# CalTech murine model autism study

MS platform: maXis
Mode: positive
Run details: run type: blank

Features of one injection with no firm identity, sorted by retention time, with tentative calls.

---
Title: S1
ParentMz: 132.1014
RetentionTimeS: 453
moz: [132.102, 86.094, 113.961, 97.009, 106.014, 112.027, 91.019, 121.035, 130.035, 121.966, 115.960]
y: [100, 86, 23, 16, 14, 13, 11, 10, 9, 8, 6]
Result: Ion formula probably C6H14NO2+. This scan alone may not settle the call.

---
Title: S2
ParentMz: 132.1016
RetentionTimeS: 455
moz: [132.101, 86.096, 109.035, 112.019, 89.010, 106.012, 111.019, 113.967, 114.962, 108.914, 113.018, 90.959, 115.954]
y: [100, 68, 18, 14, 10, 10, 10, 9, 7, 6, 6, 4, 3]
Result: Likely formula C6H13NO2 ([M+H]+, ion C6H14NO2+).

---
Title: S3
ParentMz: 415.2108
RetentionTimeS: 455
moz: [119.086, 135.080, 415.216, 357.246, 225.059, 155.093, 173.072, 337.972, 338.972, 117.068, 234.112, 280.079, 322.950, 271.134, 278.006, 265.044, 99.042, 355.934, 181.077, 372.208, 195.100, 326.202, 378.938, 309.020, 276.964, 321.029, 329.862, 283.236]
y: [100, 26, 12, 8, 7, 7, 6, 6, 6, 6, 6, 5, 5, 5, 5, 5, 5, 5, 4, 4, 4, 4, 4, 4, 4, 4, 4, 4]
ion: ["C9H11+", "C9H11O+", null, null, null, null, null, null, null, null, null, null, null, "C17H19O3+ (loss of C7H12O3)", null, null, null, null, null, null, "C11H15O3+", null, null, null, null, null, null, null]
Result: Likely formula C24H30O6 ([M+H]+, ion C24H31O6+). Estimated probability 0.81.

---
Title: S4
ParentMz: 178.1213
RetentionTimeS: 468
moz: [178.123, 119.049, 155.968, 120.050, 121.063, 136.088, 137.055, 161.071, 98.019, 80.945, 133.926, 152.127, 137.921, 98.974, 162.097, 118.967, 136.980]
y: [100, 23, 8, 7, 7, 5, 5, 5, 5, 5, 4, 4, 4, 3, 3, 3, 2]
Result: Ion formula probably C11H16NO+. This scan alone may not settle the call.

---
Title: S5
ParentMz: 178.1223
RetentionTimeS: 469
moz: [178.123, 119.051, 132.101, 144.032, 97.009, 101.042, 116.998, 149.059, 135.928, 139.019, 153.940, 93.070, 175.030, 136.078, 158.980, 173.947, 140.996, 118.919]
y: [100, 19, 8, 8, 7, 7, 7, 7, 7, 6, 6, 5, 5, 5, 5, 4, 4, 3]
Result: Ion formula probably C11H16NO+. This scan alone may not settle the call.

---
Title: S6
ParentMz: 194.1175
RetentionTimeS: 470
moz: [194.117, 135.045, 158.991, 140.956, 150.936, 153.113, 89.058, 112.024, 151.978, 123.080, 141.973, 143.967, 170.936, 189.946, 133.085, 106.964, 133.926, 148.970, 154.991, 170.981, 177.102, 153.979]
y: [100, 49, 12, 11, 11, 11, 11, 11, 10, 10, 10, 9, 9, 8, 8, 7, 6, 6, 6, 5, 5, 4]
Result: Ion formula probably C11H16NO2+.

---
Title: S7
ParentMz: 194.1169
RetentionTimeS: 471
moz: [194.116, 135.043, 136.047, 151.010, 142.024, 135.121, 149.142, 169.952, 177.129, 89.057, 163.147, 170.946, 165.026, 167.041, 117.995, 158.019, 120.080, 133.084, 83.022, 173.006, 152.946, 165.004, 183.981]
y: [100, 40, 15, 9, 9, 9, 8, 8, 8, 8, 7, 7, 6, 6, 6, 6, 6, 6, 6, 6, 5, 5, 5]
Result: Ion formula probably C11H16NO2+.

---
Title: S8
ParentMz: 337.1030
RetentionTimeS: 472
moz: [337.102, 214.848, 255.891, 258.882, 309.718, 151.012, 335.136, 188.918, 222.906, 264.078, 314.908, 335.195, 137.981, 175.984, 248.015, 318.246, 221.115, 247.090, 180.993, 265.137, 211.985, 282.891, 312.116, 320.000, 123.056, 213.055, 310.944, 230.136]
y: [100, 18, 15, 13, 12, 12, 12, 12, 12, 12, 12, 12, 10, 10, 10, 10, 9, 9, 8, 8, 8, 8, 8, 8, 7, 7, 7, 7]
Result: The ion is C18H18NaO5+. This ion alone may not settle the call. Some main peaks are unassigned, so the spectrum may be mixed.

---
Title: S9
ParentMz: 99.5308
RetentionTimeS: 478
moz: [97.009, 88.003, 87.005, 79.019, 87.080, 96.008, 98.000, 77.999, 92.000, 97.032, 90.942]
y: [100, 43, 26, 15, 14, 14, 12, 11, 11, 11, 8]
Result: No confident formula. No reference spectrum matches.

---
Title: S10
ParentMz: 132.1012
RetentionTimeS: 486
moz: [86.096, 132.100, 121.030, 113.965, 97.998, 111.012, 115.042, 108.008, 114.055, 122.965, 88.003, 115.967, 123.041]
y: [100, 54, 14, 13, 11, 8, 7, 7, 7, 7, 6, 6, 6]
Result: Losses from the precursor: CH2O2 to 86.096. No confident formula. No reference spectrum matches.

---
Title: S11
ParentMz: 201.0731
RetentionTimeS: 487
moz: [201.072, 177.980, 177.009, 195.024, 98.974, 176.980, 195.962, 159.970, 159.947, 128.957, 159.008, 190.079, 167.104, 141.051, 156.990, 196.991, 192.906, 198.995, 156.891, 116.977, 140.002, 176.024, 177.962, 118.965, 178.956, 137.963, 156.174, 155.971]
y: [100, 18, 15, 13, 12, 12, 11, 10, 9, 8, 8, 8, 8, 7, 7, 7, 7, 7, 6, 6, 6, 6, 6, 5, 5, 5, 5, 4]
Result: Losses from the precursor: C2H4O2 to 141.051. No confident formula. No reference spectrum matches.

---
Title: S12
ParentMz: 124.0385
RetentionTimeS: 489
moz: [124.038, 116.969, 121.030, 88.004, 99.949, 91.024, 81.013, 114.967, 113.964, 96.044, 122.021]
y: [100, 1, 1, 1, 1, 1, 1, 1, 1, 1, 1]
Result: Ion formula probably C6H6NO2+. This scan alone may not settle the call.

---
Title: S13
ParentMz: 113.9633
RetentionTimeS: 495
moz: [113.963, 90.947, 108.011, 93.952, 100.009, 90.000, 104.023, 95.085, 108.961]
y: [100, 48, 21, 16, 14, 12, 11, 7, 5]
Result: Likely iron adduct ion: FeC2H4NO+. This scan alone may not settle the call. Estimated probability 0.86.

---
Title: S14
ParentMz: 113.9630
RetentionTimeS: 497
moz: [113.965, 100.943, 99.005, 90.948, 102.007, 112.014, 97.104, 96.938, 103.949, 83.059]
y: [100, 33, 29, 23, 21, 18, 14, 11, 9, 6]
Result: Likely iron adduct ion: FeC2H4NO+. This scan alone may not settle the call. Estimated probability 0.92.

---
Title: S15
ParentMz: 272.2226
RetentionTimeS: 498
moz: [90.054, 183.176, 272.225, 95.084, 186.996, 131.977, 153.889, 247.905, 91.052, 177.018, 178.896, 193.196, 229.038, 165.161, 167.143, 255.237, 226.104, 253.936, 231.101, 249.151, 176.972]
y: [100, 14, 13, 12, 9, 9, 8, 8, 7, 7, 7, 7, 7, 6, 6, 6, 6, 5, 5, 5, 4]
ion: ["C3H8NO2+ (loss of C12H22O)", null, null, "C7H11+ (loss of C8H19NO3)", null, null, null, null, null, null, null, "C14H25+ (loss of CH5NO3)", null, null, "C11H19O+ (loss of C4H11NO2)", null, null, null, null, null, null]
Result: Likely formula C15H29NO3 ([M+H]+, ion C15H30NO3+). This scan alone may not settle the call. Estimated probability 0.84.
Structure candidates for C15H29NO3 [M+H]+, most likely first: N-Dodecanoyl-N-methylglycine, CCCCCCCCCCCC(=O)N(C)CC(=O)O, p=0.08 | 3-(dodecanoylamino)propanoic acid, CCCCCCCCCCCC(=O)NCCC(=O)O, p=0.06 | 2-(dodecanoylamino)propanoic acid, CCCCCCCCCCCC(=O)NC(C)C(=O)O, p=0.03 | other, p=0.83

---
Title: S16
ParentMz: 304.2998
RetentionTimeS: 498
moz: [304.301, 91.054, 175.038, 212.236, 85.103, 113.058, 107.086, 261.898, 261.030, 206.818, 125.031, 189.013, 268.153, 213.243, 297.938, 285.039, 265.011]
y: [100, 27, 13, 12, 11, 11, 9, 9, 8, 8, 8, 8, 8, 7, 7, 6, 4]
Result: The ion is C21H38N+.

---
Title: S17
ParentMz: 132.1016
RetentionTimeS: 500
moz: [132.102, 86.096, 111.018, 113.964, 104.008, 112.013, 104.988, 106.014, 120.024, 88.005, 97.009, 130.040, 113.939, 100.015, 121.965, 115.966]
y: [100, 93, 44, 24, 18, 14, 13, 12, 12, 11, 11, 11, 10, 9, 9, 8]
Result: Likely formula C6H13NO2 ([M+H]+, ion C6H14NO2+).

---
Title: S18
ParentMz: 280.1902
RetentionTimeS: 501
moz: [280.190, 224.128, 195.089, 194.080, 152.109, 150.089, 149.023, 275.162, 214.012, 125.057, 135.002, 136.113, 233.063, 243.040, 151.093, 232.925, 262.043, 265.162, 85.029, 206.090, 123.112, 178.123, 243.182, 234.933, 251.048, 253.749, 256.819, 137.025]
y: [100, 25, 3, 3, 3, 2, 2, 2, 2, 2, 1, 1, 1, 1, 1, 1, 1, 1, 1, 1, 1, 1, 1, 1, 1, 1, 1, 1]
ion: ["C16H26NO3+ (precursor)", "C12H18NO3+ (loss of C4H8)", null, "C10H12NO3+ (loss of C6H14)", null, null, "C8H5O3+ (loss of C8H21N)", null, null, null, null, null, null, null, null, null, null, null, "C4H5O2+ (loss of C12H21NO)", null, null, "C11H16NO+ (loss of C5H10O2)", null, null, null, null, null, null]
Result: Likely formula C16H25NO3 ([M+H]+, ion C16H26NO3+). Estimated probability 0.79.

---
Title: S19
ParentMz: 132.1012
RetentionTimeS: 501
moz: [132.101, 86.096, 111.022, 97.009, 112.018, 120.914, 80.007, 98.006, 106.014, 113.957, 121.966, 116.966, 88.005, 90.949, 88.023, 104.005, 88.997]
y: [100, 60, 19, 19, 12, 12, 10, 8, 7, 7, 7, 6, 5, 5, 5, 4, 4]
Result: [M+H]+ of C6H13NO2; a weak lead is Leucine, CC(C)CC(N)C(=O)O or something close to it.
